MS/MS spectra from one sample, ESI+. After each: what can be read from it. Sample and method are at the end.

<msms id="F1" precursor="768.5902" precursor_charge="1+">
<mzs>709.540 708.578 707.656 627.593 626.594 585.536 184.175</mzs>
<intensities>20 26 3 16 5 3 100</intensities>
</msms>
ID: Best ion formula, uncertain: C44H83NO7P+. Some main peaks are unassigned, so the spectrum may be mixed. tR 1204 s.

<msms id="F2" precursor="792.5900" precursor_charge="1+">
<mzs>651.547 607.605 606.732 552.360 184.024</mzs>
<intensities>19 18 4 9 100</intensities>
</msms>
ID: Best ion formula, uncertain: C46H83NO7P+. tR 1192 s.

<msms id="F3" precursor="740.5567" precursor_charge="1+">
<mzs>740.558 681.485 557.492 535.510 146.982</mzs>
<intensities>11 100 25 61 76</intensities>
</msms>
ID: A weak lead: PC O-32:1, C40H80NO7P, [M+Na]+. tR 1195 s.
Peaks: 740.558 precursor; 681.485 C37H71NaO7P+ loss of C3H9N; 535.510 C35H67O3+; 146.982 C2H5NaO4P+

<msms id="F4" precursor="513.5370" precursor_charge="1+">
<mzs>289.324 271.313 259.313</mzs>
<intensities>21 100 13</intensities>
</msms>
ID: Reads as inorganic or metal-containing ion. This scan alone may not settle the call. tR 1188 s.

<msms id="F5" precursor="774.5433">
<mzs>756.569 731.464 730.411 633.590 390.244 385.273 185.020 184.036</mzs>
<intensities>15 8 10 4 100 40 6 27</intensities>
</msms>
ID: Best ion formula, uncertain: C45H77NO7P+. This scan alone may not settle the call. tR 1205 s.
Peaks: 390.244 C26H32NO2+

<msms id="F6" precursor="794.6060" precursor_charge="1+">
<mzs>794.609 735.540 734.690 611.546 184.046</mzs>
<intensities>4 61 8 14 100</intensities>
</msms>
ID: Best ion formula, uncertain: C46H85NO7P+. This scan alone may not settle the call. tR 1209 s.

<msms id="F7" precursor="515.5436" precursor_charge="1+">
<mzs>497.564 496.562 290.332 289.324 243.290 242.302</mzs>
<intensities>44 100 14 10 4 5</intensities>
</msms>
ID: Reads as inorganic or metal-containing ion. tR 1193 s.

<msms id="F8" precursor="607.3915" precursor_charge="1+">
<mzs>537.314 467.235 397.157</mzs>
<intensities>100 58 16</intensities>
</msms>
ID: C38H56O4P+; most likely C38H55O4P as [M+H]+. No structure assigned. tR 1201 s.
Peaks: 537.314 C33H46O4P+ loss of C5H10; 467.235 C28H36O4P+; 397.157 C23H26O4P+
Structure candidates for C38H55O4P [M+H]+, most likely first: 0.10 CCC(C)(C)c1ccc(OP(=O)(Oc2ccccc2)Oc2ccc(C(C)(C)CC)cc2C(C)(C)CC)c(C(C)(C)CC)c1 (in silico); 0.06 CCC(C)(C)c1ccc(OP(=O)(Oc2ccc(C(C)(C)CC)cc2)Oc2ccc(C(C)(C)CC)cc2C(C)(C)CC)cc1 (in silico); 0.84 not listed

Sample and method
Source: Homo sapiens
MS platform: LTQ Orbitrap Velos
Treatment: viral protein NSP8 plasmid
Time: 48 h
Material: cells
Strain: HEK293T
Title: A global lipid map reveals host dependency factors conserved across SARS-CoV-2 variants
